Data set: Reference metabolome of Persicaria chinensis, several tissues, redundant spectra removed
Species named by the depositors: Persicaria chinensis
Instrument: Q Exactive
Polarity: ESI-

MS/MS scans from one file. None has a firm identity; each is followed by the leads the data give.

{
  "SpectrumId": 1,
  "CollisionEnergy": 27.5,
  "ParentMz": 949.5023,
  "data": {"71.0140": [21, "C3H3O2-"], "80.9654": 8, "83.0503": [10, "C5H7O-"], "85.0296": [9, "C4H5O2-"], "87.0089": [7, "C3H3O3-"], "89.0247": [20, "C3H5O3-"], "101.0247": [17, "C4H5O3-"], "113.0250": [9, "C5H5O3-"], "119.0351": [9, "C4H7O4-"], "125.0247": [9, "C6H5O3-"], "165.1282": [9, "C11H17O-"], "209.1183": [98, "C12H17O3-"], "211.1339": [9, "C12H19O3-"], "227.1291": [16, "C12H19O4-"], "291.1970": [41, "C18H27O3-"], "300.9980": 8, "309.2075": [100, "C18H29O4-"], "310.2114": 7, "397.1342": 27, "415.1451": [10, "C15H27O13-"], "689.3333": 7, "707.3482": 17}
}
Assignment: Best ion formula, uncertain: C46H77O20-.

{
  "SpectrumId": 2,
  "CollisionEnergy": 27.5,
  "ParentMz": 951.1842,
  "data": {"151.0039": 5, "178.9990": 3, "243.0303": [8, "C13H7O5-"], "254.0229": 2, "255.0300": 23, "271.0251": 47, "272.0293": 5, "300.0278": [92, "C15H8O7-•"], "300.9994": 3, "301.0335": 21, "475.0885": [100, "C22H19O12-"], "476.0916": 11}
}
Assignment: Best ion formula, uncertain: C44H39O24-. Class: Flavonoids.

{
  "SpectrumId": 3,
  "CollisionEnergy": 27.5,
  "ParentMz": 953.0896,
  "data": {"125.0245": 4, "145.0298": 3, "169.0149": 4, "173.0246": 3, "185.0243": 4, "191.0347": 2, "201.0198": 5, "203.0353": 4, "217.0145": 3, "229.0142": 9, "231.0300": 3, "245.0091": 6, "247.0253": 3, "257.0093": 6, "273.0045": 6, "275.0199": [20, "C13H7O7-"], "299.9912": 7, "300.9992": 100, "302.0024": 9, "463.0520": [4, "C20H15O13-"], "935.0804": [11, "C41H27O26- (H2O lost)"], "936.0831": 3}
}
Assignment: [M-H]- of C41H30O27; a weak lead is O=C(O)CC1C(=O)Oc2c(O)c(O)cc3c2C1C(O)C(=O)OC1C2COC(=O)c4cc(O)c(O)c(O)c4-c4c(cc(O)c(O)c4O)C(=O)OC1C(OC3=O)C(OC(=O)c1cc(O)c(O)c(O)c1)O2 or something close to it.

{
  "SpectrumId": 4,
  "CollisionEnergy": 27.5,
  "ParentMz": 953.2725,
  "data": {"70.0175": 3, "70.0216": 5, "116.9286": 3, "125.0248": 2, "132.0218": 36, "133.0298": 3, "134.0376": [19, "C8H6O2-•"], "135.0449": [6, "C8H7O2-"], "149.0611": 3, "160.0167": 100, "161.0241": [10, "C9H5O3-"], "175.0401": [87, "C10H7O3-"], "176.0443": 5, "179.0357": 3, "193.0502": [14, "C10H9O4-"], "300.9994": 14, "717.1891": 3, "735.2166": 3, "759.2149": 4, "777.2198": [7, "C43H37O14-"], "911.2606": 4, "953.2776": [10, "C46H49O22- (precursor)"]}
}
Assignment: [M-H]- of C46H50O22; a weak lead is COc1cc(C=CC(=O)OCC2OC(COC(=O)C=Cc3ccc(O)c(OC)c3)(OC3OC(COC(C)=O)C(O)C(O)C3OC(C)=O)C(OC(=O)C=Cc3ccc(O)c(OC)c3)C2O)ccc1O or something close to it.

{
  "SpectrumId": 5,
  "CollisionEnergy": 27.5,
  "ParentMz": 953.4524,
  "data": {"71.0140": [16, "C3H3O2-"], "85.0044": 5, "85.0295": [5, "C4H5O2-"], "89.0247": [11, "C3H5O3-"], "101.0245": [7, "C4H5O3-"], "116.9288": 20, "171.1027": [5, "C9H15O3-"], "175.0248": [8, "C6H7O6-"], "179.0562": [7, "C6H11O6-"], "209.1185": [68, "C12H17O3-"], "211.1345": [8, "C12H19O3-"], "227.1290": [24, "C12H19O4-"], "291.1976": [23, "C18H27O3-"], "300.9987": 14, "309.2074": [100, "C18H29O4-"], "397.1353": [37, "C15H25O12-"], "415.1458": [10, "C15H27O13-"], "689.3372": 11, "707.3502": [24, "C33H55O16-"], "899.4678": [15, "C45H71O18- (H3ClO lost)"], "917.4734": 12, "953.4523": [18, "C45H74ClO19- (precursor)"]}
}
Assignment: Best ion formula, uncertain: C45H74ClO19-.

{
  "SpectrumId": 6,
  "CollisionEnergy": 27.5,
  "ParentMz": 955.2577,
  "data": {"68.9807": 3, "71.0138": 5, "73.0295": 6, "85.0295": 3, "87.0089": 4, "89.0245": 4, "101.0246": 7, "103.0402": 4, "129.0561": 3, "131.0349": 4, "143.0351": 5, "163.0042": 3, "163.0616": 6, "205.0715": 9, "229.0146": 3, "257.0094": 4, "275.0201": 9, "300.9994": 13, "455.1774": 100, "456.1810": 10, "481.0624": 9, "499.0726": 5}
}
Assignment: Small ions: 163.0616 C6H11O5-, 143.0351 C6H7O4-, 101.0246 C4H5O3-, 73.0295 C3H5O2-, 71.0138 C3H3O2-.

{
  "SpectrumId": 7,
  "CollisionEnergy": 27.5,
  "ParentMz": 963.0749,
  "data": {"145.0297": [11, "C9H5O2-"], "161.0247": [10, "C9H5O3-"], "171.0089": 8, "173.0243": 9, "187.0042": 9, "189.0195": 10, "191.0352": [9, "C10H7O4-"], "201.0195": 14, "214.9987": 10, "217.0145": 31, "226.9992": 8, "229.0143": 16, "242.9937": 20, "245.0094": 18, "247.0244": [10, "C12H7O6-"], "270.9887": 61, "273.0042": 34, "298.9836": 100, "299.9901": 19, "300.9991": 68, "316.9941": 14, "945.0660": [8, "C42H25O26- (H2O lost)"]}
}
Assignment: Likely formula C42H28O27 ([M-H]-, ion C42H27O27-).

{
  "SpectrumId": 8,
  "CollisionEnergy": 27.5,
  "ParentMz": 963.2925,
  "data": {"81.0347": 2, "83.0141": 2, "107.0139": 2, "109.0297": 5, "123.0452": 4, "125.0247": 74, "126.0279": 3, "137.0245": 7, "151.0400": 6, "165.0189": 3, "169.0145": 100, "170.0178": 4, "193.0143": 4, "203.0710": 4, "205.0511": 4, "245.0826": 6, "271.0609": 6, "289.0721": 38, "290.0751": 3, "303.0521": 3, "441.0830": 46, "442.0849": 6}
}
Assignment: Small ions: 151.0400 C8H7O3-, 125.0247 C6H5O3-, 109.0297 C6H5O2-.

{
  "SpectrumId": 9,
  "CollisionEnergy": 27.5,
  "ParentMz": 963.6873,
  "data": {"81.0346": [7, "C5H5O-"], "83.0503": [15, "C5H7O-"], "224.1767": 2, "225.1608": [11, "C12H21N2O2-"], "300.9998": 3, "451.3295": 7, "903.6661": [100, "C48H87N8O8- (C2H4O2 lost)"], "904.6691": 28}
}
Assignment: [M+CH3COO]- of C48H88N8O8; best candidate, uncertain: O=C1CCCCC(=O)NCCCCCCNC(=O)CCCCC(=O)NCCCCCCNC(=O)CCCCC(=O)NCCCCCCNC(=O)CCCCC(=O)NCCCCCCN1.
Candidates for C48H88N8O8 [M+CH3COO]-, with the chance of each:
  68% O=C1CCCCC(=O)NCCCCCCNC(=O)CCCCC(=O)NCCCCCCNC(=O)CCCCC(=O)NCCCCCCNC(=O)CCCCC(=O)NCCCCCCN1
  32% other

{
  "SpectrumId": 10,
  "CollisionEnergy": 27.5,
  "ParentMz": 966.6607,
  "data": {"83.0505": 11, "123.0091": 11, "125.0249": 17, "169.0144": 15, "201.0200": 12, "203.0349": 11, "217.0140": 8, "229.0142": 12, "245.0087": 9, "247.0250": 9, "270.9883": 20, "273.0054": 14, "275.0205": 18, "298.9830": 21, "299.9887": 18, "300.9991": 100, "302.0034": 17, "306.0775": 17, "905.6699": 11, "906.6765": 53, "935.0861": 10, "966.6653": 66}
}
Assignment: Small ions: 125.0249 C6H5O3-, 83.0505 C5H7O-.

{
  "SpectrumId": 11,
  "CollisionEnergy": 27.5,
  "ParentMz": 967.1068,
  "data": {"125.0246": [5, "C6H5O3-"], "145.0295": 3, "169.0144": [5, "C7H5O5-"], "173.0246": 3, "185.0246": 4, "191.0351": 2, "201.0196": 5, "203.0353": 4, "229.0144": 9, "231.0299": 3, "245.0092": 6, "247.0247": 3, "257.0092": 7, "273.0044": 4, "275.0200": [21, "C13H7O7-"], "283.9962": 3, "299.9911": 7, "300.9991": 100, "302.0027": 8, "463.0527": [6, "C20H15O13-"], "935.0799": [13, "C41H27O26- (CH4O lost)"], "936.0834": 4}
}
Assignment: [M-H]- of C42H32O27; a weak lead is O=COCC1C(=O)OC2C3COC(=O)c4cc(O)c(O)c(O)c4-c4c(cc(O)c(O)c4O)C(=O)COC2C(OC(=O)c2cc(O)c(O)c4c2C1C(O)C(=O)O4)C(OC(=O)c1cc(O)c(O)c(O)c1)O3 or something close to it.

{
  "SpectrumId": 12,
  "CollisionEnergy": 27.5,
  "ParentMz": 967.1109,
  "data": {"145.0298": [6, "C9H5O2-"], "161.0248": [5, "C9H5O3-"], "173.0246": 6, "189.0196": 6, "191.0352": [6, "C10H7O4-"], "201.0195": 6, "203.0350": 4, "217.0143": 9, "229.0146": 9, "245.0093": 13, "247.0249": [13, "C12H7O6-"], "257.0094": 7, "270.9888": 7, "273.0044": 20, "275.0197": [20, "C13H7O7-"], "291.0144": [4, "C13H7O8-"], "298.9837": 9, "299.9912": 9, "300.9992": 100, "302.0027": 10, "463.0527": [4, "C20H15O13-"], "935.0778": 10}
}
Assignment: [M-H]- of C42H32O27; a weak lead is O=COCC1C(=O)OC2C3COC(=O)c4cc(O)c(O)c(O)c4-c4c(cc(O)c(O)c4O)C(=O)COC2C(OC(=O)c2cc(O)c(O)c4c2C1C(O)C(=O)O4)C(OC(=O)c1cc(O)c(O)c(O)c1)O3 or something close to it.

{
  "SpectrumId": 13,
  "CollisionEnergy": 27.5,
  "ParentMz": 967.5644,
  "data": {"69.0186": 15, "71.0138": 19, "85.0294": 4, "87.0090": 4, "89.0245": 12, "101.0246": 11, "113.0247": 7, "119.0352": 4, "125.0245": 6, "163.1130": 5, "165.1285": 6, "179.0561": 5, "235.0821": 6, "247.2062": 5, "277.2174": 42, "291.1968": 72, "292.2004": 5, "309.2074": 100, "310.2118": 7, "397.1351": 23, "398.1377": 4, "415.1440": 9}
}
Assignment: Small ions: 165.1285 C11H17O-, 125.0245 C6H5O3-, 113.0247 C5H5O3-, 101.0246 C4H5O3-, 89.0245 C3H5O3-, 71.0138 C3H3O2-.

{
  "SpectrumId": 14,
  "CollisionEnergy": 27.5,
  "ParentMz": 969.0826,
  "data": {"125.0245": [6, "C6H5O3-"], "145.0297": [5, "C9H5O2-"], "169.0148": [5, "C7H5O5-"], "173.0243": 5, "189.0195": 5, "201.0197": 6, "217.0142": 6, "229.0142": 9, "245.0097": 10, "247.0248": [6, "C12H7O6-"], "257.0094": 6, "270.9892": 6, "273.0045": 13, "275.0203": [15, "C13H7O7-"], "276.0230": 4, "298.9843": 10, "299.9912": 9, "300.9992": 100, "302.0026": 22, "303.0042": 9, "463.0509": 4, "937.0826": 8}
}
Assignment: Likely formula C41H30O28 ([M-H]-, ion C41H29O28-).
Candidates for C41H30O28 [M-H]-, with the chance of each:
  8% O=C(O)C=C(C(=O)OC1C2COC(=O)c3cc(O)c(O)c(O)c3-c3c(cc(O)c(O)c3O)C(=O)OC1C(O)C(OC(=O)c1cc(O)c(O)c(O)c1)O2)C1c2c(cc(O)c(O)c2O)C(=O)OC1C(=O)O
  4% O=C1CC2(O)OC(=O)C(OC1=O)C2c1c(C(=O)OC2C(OC(=O)c3cc(O)c(O)c(O)c3)OC3COC(=O)c4cc(O)c(O)c(O)c4-c4c(cc(O)c(O)c4O)C(=O)OC2C3O)cc(O)c(O)c1O
  88% other

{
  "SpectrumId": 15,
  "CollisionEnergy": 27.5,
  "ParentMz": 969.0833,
  "data": {"125.0246": 4, "145.0296": [5, "C9H5O2-"], "169.0145": [5, "C7H5O5-"], "173.0243": 3, "189.0195": 4, "191.0344": 4, "201.0197": 5, "217.0147": 5, "229.0138": 9, "245.0091": 9, "247.0248": [6, "C12H7O6-"], "249.0400": [4, "C12H9O6-"], "257.0100": 5, "270.9889": 6, "273.0044": 12, "275.0200": [18, "C13H7O7-"], "298.9837": 9, "299.9906": 7, "300.9993": 100, "302.0026": 22, "303.0047": 8, "937.0956": 6}
}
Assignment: Likely formula C41H30O28 ([M-H]-, ion C41H29O28-).
Candidates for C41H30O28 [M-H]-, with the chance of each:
  8% O=C(O)C=C(C(=O)OC1C2COC(=O)c3cc(O)c(O)c(O)c3-c3c(cc(O)c(O)c3O)C(=O)OC1C(O)C(OC(=O)c1cc(O)c(O)c(O)c1)O2)C1c2c(cc(O)c(O)c2O)C(=O)OC1C(=O)O
  4% O=C1CC2(O)OC(=O)C(OC1=O)C2c1c(C(=O)OC2C(OC(=O)c3cc(O)c(O)c(O)c3)OC3COC(=O)c4cc(O)c(O)c(O)c4-c4c(cc(O)c(O)c4O)C(=O)OC2C3O)cc(O)c(O)c1O
  88% other

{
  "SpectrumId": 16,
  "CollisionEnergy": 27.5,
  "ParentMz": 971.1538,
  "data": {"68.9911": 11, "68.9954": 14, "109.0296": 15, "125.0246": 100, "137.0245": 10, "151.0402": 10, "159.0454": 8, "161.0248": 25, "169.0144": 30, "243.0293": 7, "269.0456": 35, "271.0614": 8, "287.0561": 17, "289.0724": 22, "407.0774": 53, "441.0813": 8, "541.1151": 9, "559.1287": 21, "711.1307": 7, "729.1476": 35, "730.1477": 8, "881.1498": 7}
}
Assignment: Small ions: 125.0246 C6H5O3-, 109.0296 C6H5O2-.

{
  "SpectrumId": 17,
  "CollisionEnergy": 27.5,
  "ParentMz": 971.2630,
  "data": {"117.0348": [16, "C8H5O-"], "119.0504": [8, "C8H7O-"], "132.0219": 6, "133.0297": [53, "C8H5O2-"], "145.0297": [32, "C9H5O2-"], "160.0164": 3, "161.0246": [100, "C9H5O3-"], "162.0282": 5, "163.0404": [5, "C9H7O3-"], "175.0407": 4, "663.1953": 2, "809.2318": [9, "C40H41O18-"], "825.2230": 4, "971.2613": [12, "C49H47O21- (precursor)"]}
}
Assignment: Best ion formula, uncertain: C49H47O21-.

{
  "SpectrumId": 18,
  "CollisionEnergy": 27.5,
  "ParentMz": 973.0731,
  "data": {"123.0089": 7, "125.0247": [45, "C6H5O3-"], "169.0142": [35, "C7H5O5-"], "175.0394": [7, "C10H7O3-"], "177.0193": [8, "C9H5O4-"], "203.0350": [12, "C11H7O4-"], "229.0140": 11, "231.0299": [15, "C12H7O5-"], "249.0409": [34, "C12H9O6-"], "257.0090": 12, "258.0166": 6, "273.0042": 8, "275.0200": [100, "C13H7O7-"], "300.9999": 26, "419.0629": 18, "433.0459": 5, "465.0694": 6, "571.0774": 6, "617.0798": 11, "741.0934": [8, "C33H25O20-"], "893.1042": [9, "C40H29O24- (CHClO2 lost)"], "937.0809": 6}
}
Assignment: [M+Cl]- of C41H30O26; a weak lead is Tellimagrandin II, O=C(OC1OC2COC(=O)c3cc(O)c(O)c(O)c3-c3c(cc(O)c(O)c3O)C(=O)OC2C(OC(=O)c2cc(O)c(O)c(O)c2)C1OC(=O)c1cc(O)c(O)c(O)c1)c1cc(O)c(O)c(O)c1 or something close to it.

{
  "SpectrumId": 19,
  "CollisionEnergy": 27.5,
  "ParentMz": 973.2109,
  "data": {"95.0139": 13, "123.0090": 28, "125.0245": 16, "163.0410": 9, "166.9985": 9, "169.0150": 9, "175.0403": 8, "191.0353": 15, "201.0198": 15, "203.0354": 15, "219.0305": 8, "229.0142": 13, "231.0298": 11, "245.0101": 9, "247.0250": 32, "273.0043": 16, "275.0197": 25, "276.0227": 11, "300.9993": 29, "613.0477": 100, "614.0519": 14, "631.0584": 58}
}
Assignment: Small ions: 125.0245 C6H5O3-, 95.0139 C5H3O2-.

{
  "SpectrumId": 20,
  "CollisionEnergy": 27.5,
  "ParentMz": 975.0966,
  "data": {"175.0395": [5, "C10H7O3-"], "201.0195": 7, "203.0352": [9, "C11H7O4-"], "217.0142": 5, "229.0143": 17, "231.0301": [8, "C12H7O5-"], "245.0093": 9, "247.0249": [8, "C12H7O6-"], "249.0405": [9, "C12H9O6-"], "257.0093": 15, "258.0162": 5, "270.9885": 5, "273.0047": 12, "275.0201": [70, "C13H7O7-"], "276.0226": 5, "298.9835": 10, "299.9904": 5, "300.9992": 100, "302.0033": 8, "319.0089": 7, "781.0495": 6, "783.0689": [9, "C34H23O22-"]}
}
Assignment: Best ion formula, uncertain: C40H31O29-.

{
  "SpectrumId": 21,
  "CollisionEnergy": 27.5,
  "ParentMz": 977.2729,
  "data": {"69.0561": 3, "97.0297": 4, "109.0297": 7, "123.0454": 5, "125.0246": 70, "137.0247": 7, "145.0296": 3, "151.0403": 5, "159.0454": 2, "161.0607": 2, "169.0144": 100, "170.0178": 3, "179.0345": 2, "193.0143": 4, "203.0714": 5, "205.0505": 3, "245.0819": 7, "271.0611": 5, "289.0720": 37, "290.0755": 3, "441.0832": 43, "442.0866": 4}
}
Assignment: Small ions: 125.0246 C6H5O3-, 123.0454 C7H7O2-, 109.0297 C6H5O2-.

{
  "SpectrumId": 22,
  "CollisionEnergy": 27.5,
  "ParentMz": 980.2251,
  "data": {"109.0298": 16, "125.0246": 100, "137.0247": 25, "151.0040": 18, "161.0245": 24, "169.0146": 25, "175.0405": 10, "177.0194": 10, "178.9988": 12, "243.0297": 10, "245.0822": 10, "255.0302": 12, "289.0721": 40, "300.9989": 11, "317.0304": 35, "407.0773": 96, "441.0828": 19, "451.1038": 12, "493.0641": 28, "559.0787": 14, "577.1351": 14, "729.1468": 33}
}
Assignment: Small ions: 125.0246 C6H5O3-, 109.0298 C6H5O2-.
